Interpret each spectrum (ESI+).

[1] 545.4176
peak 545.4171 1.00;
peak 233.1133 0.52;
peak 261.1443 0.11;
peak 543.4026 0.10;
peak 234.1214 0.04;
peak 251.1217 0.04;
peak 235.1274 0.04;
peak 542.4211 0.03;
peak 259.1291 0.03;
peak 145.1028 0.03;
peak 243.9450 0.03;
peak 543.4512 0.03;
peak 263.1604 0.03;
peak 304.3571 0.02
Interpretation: Ion formula probably C34H57O5+. This scan alone may not settle the call. RT = 553 s

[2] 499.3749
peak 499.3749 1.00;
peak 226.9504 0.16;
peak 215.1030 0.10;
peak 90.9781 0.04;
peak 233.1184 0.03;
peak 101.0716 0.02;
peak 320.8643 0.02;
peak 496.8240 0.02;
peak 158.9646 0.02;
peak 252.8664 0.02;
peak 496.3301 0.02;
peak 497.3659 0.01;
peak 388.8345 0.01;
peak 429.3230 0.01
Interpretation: Ion formula probably C30H52NaO4+. This scan alone may not settle the call. RT = 549 s

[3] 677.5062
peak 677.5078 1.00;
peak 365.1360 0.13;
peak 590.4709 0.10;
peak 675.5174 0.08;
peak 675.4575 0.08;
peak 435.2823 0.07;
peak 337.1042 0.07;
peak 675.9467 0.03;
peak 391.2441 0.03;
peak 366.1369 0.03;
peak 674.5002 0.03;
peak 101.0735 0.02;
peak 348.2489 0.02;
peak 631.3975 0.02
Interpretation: Ion formula probably C37H70N2NaO7+. This scan alone may not settle the call. RT = 561 s

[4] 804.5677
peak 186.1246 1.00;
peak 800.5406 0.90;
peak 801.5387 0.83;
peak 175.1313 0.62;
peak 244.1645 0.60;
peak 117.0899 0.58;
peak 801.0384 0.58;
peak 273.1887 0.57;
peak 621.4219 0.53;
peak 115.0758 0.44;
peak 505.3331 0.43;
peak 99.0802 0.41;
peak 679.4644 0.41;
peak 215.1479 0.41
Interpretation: By mass alone: 115.0758 C6H11O2+. No formula scored well. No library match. RT = 527 s

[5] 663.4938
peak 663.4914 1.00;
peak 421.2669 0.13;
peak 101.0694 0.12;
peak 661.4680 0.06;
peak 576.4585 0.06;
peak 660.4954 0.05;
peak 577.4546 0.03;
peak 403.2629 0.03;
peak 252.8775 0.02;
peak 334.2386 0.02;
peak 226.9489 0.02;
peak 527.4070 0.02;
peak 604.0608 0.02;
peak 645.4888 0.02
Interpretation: Ion formula probably C36H68N2NaO7+. This scan alone may not settle the call. RT = 551 s

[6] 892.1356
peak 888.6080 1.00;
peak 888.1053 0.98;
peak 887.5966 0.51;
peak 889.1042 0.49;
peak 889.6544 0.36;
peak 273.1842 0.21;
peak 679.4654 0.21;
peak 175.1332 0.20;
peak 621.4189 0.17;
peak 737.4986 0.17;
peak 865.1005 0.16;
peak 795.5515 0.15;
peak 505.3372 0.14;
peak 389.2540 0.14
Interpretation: No formula scored well. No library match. RT = 562 s

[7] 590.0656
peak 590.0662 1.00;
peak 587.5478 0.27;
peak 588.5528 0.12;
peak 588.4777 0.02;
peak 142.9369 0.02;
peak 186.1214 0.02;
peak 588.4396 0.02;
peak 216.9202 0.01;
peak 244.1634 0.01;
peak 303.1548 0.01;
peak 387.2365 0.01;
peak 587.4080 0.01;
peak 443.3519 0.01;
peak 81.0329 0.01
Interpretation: Likely inorganic or metal-containing ion. This scan alone may not settle the call. (p = 0.78). RT = 546 s

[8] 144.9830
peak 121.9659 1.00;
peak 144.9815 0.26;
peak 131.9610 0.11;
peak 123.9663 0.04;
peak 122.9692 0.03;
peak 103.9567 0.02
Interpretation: Reads as chromium adduct ion (CrC2H7NO3+). This scan alone may not settle the call. (p = 0.82). RT = 567 s

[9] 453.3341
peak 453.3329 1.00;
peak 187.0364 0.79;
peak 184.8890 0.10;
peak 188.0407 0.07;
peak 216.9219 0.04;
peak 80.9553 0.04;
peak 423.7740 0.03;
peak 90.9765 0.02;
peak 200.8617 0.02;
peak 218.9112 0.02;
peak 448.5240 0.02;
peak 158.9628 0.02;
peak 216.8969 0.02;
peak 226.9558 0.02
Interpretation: Ion formula probably C30H45O3+. This scan alone may not settle the call. RT = 554 s

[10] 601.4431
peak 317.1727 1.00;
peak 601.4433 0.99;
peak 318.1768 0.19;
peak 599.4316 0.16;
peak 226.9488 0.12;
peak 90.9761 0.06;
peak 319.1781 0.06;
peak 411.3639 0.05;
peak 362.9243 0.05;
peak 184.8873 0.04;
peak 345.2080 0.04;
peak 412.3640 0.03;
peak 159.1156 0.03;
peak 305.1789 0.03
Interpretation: Ion formula probably C37H61O6+. This scan alone may not settle the call. (p = 0.75). RT = 548 s.
Assigned peaks: 317.1727 C19H25O4+; 411.3639 C29H47O+; 601.4433 C37H61O6+ precursor

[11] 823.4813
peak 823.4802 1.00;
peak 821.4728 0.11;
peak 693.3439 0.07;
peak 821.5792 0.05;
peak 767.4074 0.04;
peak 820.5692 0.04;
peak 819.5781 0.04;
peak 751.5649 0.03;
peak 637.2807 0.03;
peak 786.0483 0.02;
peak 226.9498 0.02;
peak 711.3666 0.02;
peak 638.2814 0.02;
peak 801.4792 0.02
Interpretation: Ion formula probably C42H72NaO14+. RT = 524 s

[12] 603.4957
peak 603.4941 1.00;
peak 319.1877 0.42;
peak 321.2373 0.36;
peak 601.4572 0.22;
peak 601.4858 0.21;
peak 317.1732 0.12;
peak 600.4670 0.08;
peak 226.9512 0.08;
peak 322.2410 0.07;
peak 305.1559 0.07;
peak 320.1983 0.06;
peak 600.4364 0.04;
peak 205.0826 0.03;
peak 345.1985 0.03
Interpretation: Ion formula C36H68NaO5+; adduct and structure open. This scan alone may not settle the call. RT = 570 s

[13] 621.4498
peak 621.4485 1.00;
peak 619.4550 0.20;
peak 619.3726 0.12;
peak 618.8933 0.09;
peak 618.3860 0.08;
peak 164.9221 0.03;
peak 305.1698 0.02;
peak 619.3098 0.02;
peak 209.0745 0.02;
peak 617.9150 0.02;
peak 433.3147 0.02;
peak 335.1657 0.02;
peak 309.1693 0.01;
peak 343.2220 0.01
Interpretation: Ion formula probably C38H62NaO5+. Another ion of the same compound would help confirm this. RT = 550 s

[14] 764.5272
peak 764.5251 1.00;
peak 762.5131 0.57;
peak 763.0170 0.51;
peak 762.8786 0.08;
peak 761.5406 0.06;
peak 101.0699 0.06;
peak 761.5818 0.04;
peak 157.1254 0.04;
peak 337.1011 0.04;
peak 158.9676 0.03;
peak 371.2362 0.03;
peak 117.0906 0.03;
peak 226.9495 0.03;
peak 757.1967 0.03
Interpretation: Ion formula probably C43H75NO8P+. This scan alone may not settle the call. RT = 555 s

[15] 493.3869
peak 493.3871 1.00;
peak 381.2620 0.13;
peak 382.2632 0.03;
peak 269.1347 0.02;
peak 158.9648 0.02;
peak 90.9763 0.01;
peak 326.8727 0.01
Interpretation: Likely formula C28H54O5 ([M+Na]+, ion C28H54NaO5+). (p = 0.82). RT = 569 s.
Structure candidates for C28H54O5 [M+Na]+, most likely first: 2-ethylhexyl 6-[6-(2-ethylhexoxy)-6-oxohexoxy]hexanoate, CCCCC(CC)COC(=O)CCCCCOCCCCCC(=O)OCC(CC)CCCC (0.21); CCCCC(CC)COC(=O)CC(OCC(CC)CCCC)C(=O)OCC(CC)CCCC (in silico) (0.03); none of these (0.76)
Assigned peaks: 269.1347 C12H22NaO5+; 381.2620 C20H38NaO5+; 493.3871 C28H54NaO5+ precursor

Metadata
Sample origin: Homo sapiens
MS platform: maXis
Preparation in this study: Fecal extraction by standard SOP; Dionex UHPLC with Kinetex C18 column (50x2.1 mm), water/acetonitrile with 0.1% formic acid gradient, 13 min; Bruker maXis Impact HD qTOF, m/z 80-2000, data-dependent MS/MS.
Run details: material: feces
Data set: Danone fermentation study
